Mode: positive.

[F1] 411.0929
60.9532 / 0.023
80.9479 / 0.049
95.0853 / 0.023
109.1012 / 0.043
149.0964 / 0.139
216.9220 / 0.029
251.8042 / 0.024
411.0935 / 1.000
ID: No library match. Formula: undetermined. Low-mass fragments fit 149.0964 C10H13O+, 109.1012 C8H13+, 95.0853 C7H11+. RT = 6.8 min

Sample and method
Source: Rattus norvegicus
Instrument: Q Exactive
Preparation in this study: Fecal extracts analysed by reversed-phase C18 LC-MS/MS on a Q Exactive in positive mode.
Material: feces
Treatment: prebiotic diet
Dataset: ONR Primary - Rat - fecal
Tags: ONR, Stool, metabolomics, sleep, GNPS
MassIVE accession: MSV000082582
